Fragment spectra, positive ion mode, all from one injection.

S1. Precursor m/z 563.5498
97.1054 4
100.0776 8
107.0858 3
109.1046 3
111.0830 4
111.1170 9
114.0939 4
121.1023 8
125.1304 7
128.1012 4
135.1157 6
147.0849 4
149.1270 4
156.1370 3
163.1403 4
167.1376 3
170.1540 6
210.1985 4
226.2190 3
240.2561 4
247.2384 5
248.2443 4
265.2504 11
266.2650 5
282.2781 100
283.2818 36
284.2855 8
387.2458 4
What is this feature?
Likely the lipid FA 18:1 amide (C18H35NO, [2M+H]+). Another ion of the same compound would help confirm this. Estimated probability 0.75. Observed at 7.7 min.
Peak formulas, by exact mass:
- 111.1170 = C8H15+
- 135.1157 = C10H15+
- 170.1540 = C10H20NO+
- 247.2384 = C13H31N2O2+
- 265.2504 = C18H33O+
- 282.2781 = C18H36NO+

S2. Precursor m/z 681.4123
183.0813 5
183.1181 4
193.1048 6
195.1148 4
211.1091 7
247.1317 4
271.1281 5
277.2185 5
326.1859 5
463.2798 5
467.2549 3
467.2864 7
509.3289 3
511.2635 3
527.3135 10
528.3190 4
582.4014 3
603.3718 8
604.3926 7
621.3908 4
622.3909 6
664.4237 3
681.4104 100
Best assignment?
The ion is C42H58NaO6+. Another ion of the same compound would help confirm this. Observed at 7.9 min.

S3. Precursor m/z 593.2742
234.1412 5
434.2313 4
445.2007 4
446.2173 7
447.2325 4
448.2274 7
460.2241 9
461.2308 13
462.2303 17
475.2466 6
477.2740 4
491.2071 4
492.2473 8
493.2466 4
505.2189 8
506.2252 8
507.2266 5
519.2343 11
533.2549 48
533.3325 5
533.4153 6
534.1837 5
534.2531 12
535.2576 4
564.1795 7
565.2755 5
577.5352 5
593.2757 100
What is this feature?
Best ion formula, uncertain: C35H37N4O5+. Estimated probability 0.56. Observed at 8.1 min.
Peak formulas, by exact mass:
- 434.2313 = C27H32NO4+
- 446.2173 = C27H30N2O4+•
- 447.2325 = C32H31O2+
- 448.2274 = C31H30NO2+
- 462.2303 = C31H30N2O2+•
- 491.2071 = C30H27N4O3+
- 493.2466 = C32H33N2O3+
- 507.2266 = C32H31N2O4+ (C3H6N2O lost)
- 533.2549 = C33H33N4O3+ (C2H4O2 lost)
- 593.2757 = precursor

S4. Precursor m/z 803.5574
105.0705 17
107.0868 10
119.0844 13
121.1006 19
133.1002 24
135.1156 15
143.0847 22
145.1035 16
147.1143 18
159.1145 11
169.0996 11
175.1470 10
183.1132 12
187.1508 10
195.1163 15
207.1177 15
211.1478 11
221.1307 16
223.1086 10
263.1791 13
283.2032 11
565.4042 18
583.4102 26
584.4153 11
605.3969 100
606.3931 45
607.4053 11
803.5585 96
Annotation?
[M+Na]+ of C52H76O5; a weak lead is CCCCCCCCCC=CC(=O)OCC(=CC=CC(C)=CC=CC=C(C)C=CC=C(C)C=CC1C(C)=CC(O)CC1(C)C)C(=O)CC1=C(C)CC(O)CC1(C)C or something close to it. Estimated probability 0.52. Observed at 10.4 min.
Peak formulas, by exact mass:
- 105.0705 = C8H9+
- 119.0844 = C9H11+
- 121.1006 = C9H13+
- 133.1002 = C10H13+
- 135.1156 = C10H15+
- 143.0847 = C11H11+
- 175.1470 = C13H19+
- 195.1163 = C15H15+
- 211.1478 = C16H19+
- 221.1307 = C17H17+
- 223.1086 = C14H16NaO+
- 263.1791 = C20H23+
- 565.4042 = C40H53O2+
- 803.5585 = precursor
Ranked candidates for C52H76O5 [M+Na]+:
- CCCCCCCCCC=CC(=O)OCC(=CC=CC(C)=CC=CC=C(C)C=CC=C(C)C=CC1C(C)=CC(O)CC1(C)C)C(=O)CC1=C(C)CC(O)CC1(C)C 0.52
- none of these 0.48

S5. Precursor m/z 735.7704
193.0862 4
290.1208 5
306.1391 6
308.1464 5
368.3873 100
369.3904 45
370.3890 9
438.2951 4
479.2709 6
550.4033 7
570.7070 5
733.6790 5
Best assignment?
Best ion formula, uncertain: C48H99N2O2+. Another ion of the same compound would help confirm this. Estimated probability 0.53. Observed at 10.9 min.
Peak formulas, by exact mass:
- 368.3873 = C24H50NO+

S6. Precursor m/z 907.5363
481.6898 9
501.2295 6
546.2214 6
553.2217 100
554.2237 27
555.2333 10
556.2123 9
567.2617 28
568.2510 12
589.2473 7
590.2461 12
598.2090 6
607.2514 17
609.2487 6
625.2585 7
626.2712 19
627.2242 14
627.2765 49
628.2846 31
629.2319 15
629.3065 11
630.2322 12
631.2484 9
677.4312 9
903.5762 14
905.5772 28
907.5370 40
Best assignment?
Likely formula C55H72N4O6 ([M+Na]+, ion C55H72N4NaO6+). Likely class: Tetrapyrroles and derivatives. Another ion of the same compound would help confirm this. Estimated probability 0.74. Observed at 11.2 min.
Peak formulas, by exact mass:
- 546.2214 = C33H33NNaO5+
- 555.2333 = C33H32N4NaO3+
- 556.2123 = C36H30NO5+
- 568.2510 = C32H37N2NaO6+•
- 589.2473 = C38H34N2NaO3+
- 590.2461 = C33H35N4NaO5+•
- 625.2585 = C41H37O6+
- 626.2712 = C38H39N2NaO5+•
- 629.2319 = C35H34N4NaO6+
- 629.3065 = C37H42N4NaO4+
- 631.2484 = C35H36N4NaO6+
- 907.5370 = precursor

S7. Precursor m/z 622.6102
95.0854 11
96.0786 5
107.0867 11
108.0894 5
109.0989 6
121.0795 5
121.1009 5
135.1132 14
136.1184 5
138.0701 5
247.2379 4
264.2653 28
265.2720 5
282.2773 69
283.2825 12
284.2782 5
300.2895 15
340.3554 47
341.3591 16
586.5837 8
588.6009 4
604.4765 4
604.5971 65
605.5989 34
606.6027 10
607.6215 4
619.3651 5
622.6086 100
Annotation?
Likely the lipid Cer 40:1;O2 (C40H79NO3, [M+H]+). Observed at 11.8 min.

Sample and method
Organism: Alcyonacea (coral)
Instrument: maXis 4G
Study design: Extracts of coral samples and some cyanobacterial collections were profiled by LC-MS/MS for a GNPS molecular networking survey.
Preparation in this study: Extracts analysed on a maXis 4G Q-TOF mass spectrometer.
Method: maXis 4G, LC-MS/MS
Material: coral extract
Study: SIO coral
Repository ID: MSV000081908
